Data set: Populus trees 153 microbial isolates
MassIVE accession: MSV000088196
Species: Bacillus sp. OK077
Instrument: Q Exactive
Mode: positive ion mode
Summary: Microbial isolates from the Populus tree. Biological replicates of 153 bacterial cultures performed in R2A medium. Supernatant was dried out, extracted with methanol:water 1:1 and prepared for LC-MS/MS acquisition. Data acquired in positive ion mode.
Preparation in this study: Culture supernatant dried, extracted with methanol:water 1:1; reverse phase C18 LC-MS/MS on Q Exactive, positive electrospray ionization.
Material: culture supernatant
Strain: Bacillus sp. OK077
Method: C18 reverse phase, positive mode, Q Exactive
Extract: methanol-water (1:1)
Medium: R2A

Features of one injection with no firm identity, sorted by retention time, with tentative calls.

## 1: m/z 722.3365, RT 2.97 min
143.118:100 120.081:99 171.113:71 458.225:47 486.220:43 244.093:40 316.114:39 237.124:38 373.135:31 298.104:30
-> Ion C32H48N7O12+, likely [M+H]+ of C32H47N7O12; structure open.
Peak formulas, by exact mass: 486.220 C20H32N5O9+; 316.114 C12H18N3O7+; 298.104 C12H16N3O6+; 244.093 C9H14N3O5+; 237.124 C12H17N2O3+; 171.113 C8H15N2O2+; 143.118 C7H15N2O+

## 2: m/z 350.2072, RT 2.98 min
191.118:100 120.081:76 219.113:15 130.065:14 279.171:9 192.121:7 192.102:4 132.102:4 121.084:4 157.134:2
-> [M+H]+ of C18H27N3O4; a weak lead is Ala-Phe-Leu, CC(C)CC(NC(=O)C(Cc1ccccc1)NC(=O)C(C)N)C(=O)O or something close to it.
Peak formulas, by exact mass: 279.171 C15H23N2O3+; 219.113 C12H15N2O2+; 192.102 C11H14NO2+; 191.118 C11H15N2O+; 132.102 C6H14NO2+; 130.065 C9H8N+
Possible structures for C18H27N3O4 [M+H]+ (probability): Ala-Phe-Leu, CC(C)CC(NC(=O)C(Cc1ccccc1)NC(=O)C(C)N)C(=O)O (11%); Ala-Phe-Ile, CCC(C)C(NC(=O)C(Cc1ccccc1)NC(=O)C(C)N)C(=O)O (6%); something else (83%)

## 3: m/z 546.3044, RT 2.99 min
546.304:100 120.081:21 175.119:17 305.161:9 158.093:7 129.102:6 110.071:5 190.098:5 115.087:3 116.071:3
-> By mass alone: 158.093 C6H12N3O2+, 116.071 C5H10NO2+, 115.087 C5H11N2O+, 110.071 C5H8N3+. Possible markers: 110.071 (histidine immonium). Ranked ion formulas (unconfirmed): C26H40N7O6+ (score 0.12, explains 100%).

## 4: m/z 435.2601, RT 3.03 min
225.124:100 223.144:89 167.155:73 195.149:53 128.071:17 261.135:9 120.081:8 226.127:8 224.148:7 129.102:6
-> Ion C22H35N4O5+, likely [M+H]+ of C22H34N4O5; structure open.
Peak formulas, by exact mass: 261.135 C13H17N4O2+; 225.124 C11H17N2O3+; 223.144 C12H19N2O2+; 195.149 C11H19N2O+; 167.155 C10H19N2+; 128.071 C6H10NO2+

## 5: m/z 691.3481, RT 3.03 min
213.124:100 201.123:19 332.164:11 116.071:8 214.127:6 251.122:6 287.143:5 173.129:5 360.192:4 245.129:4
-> Ion formula probably C33H51N6O8S+. Likely class: Polypeptides.
Peak formulas, by exact mass: 251.122 C13H19N2OS+; 245.129 C14H17N2O2+; 213.124 C10H17N2O3+; 201.123 C9H17N2O3+; 173.129 C8H17N2O2+; 116.071 C5H10NO2+

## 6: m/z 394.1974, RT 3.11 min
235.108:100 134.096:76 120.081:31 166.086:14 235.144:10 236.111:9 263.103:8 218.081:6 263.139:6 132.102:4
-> [M+H]+ of C19H27N3O6; a weak lead is Leu-Asp-Phe, CC(C)CC(N)C(=O)NC(CC(=O)O)C(=O)NC(Cc1ccccc1)C(=O)O or something close to it.
Peak formulas, by exact mass: 263.139 C14H19N2O3+; 263.103 C13H15N2O4+; 235.144 C13H19N2O2+; 235.108 C12H15N2O3+; 218.081 C12H12NO3+; 166.086 C9H12NO2+; 134.096 C9H12N+; 132.102 C6H14NO2+

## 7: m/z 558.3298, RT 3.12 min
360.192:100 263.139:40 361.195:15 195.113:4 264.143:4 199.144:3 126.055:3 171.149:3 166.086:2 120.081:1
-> [M+H]+ of C29H43N5O6; probably CC(C)C(N)C(=O)NC(C(=O)N1CCCC1C(=O)N1CCCC1C(=O)NC(Cc1ccccc1)C(=O)O)C(C)C or a near isomer. Likely class: Polypeptides.
Peak formulas, by exact mass: 360.192 C19H26N3O4+; 263.139 C14H19N2O3+
Possible structures for C29H43N5O6 [M+H]+ (probability): CC(C)C(N)C(=O)NC(C(=O)N1CCCC1C(=O)N1CCCC1C(=O)NC(Cc1ccccc1)C(=O)O)C(C)C (78%); something else (22%)

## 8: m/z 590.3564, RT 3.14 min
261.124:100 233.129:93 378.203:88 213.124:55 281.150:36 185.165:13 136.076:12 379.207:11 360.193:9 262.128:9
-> Ion C30H48N5O7+, likely [M+H]+ of C30H47N5O7; structure open. Likely class: Polypeptides.
Peak formulas, by exact mass: 378.203 C19H28N3O5+; 360.193 C19H26N3O4+; 281.150 C14H21N2O4+; 261.124 C14H17N2O3+; 233.129 C13H17N2O2+; 213.124 C10H17N2O3+; 185.165 C10H21N2O+; 136.076 C8H10NO+
